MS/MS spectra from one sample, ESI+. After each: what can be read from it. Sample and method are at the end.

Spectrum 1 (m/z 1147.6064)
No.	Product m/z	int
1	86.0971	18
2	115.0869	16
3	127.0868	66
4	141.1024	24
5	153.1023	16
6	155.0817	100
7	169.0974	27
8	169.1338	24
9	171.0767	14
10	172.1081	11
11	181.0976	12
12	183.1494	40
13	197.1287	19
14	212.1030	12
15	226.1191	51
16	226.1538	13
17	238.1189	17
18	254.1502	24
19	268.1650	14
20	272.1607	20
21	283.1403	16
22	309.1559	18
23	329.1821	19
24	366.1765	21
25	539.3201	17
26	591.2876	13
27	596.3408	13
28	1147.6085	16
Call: Low-mass fragments fit 172.1081 C7H14N3O2+, 171.0767 C7H11N2O3+, 169.1338 C9H17N2O+, 169.0974 C8H13N2O2+, 155.0817 C7H11N2O2+, 153.1023 C8H13N2O+, 141.1024 C7H13N2O+, 127.0868 C6H11N2O+, 115.0869 C5H11N2O+, 86.0971 C5H12N+. tR 199 s.

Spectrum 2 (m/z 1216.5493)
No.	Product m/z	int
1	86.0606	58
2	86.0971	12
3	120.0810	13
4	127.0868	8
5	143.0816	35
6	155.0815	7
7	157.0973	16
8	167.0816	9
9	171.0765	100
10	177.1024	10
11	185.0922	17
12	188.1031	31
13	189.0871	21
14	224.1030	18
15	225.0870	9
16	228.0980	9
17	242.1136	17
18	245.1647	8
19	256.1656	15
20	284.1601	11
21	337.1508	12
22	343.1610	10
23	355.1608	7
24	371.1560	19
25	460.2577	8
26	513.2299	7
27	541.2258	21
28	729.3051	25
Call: Low-mass fragments fit 171.0765 C7H11N2O3+, 167.0816 C8H11N2O2+, 157.0973 C7H13N2O2+, 155.0815 C7H11N2O2+, 143.0816 C6H11N2O2+, 127.0868 C6H11N2O+, 120.0810 C8H10N+, 86.0971 C5H12N+, 86.0606 C4H8NO+. tR 203 s.

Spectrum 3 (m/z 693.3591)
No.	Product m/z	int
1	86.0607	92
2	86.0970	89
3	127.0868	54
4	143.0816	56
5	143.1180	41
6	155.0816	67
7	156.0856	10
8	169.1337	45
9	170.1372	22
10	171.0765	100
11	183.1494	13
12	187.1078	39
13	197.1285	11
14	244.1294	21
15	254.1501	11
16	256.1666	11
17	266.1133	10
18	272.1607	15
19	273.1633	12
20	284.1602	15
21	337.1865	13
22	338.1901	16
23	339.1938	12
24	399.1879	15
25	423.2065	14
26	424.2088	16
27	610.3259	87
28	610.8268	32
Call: Tentative composition C31H49N8O10+. This scan alone may not settle the call. tR 203 s.
Peak formulas, by exact mass: 86.0607: C4H8NO+ | 86.0970: C5H12N+ | 127.0868: C6H11N2O+ | 143.0816: C6H11N2O2+ | 143.1180: C7H15N2O+ | 155.0816: C7H11N2O2+ | 169.1337: C9H17N2O+ | 171.0765: C7H11N2O3+ | 183.1494: C10H19N2O+ | 187.1078: C8H15N2O3+ | 197.1285: C10H17N2O2+ | 244.1294: C10H18N3O4+ | 254.1501: C12H20N3O3+ | 256.1666: C12H22N3O3+ | 266.1133: C12H16N3O4+ | 272.1607: C12H22N3O4+ | 284.1602: C13H22N3O4+ | 338.1901: C25H24N+ | 339.1938: C18H23N6O+

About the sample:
Acquired on: Q Exactive
Sample metadata: extract: PPL SPE, not acidified; method: native ESI with post-column iron addition; medium: iron-supplemented medium; run type: medium control
Project: Altermonas Iron Limiting Media Metabolomic Profling
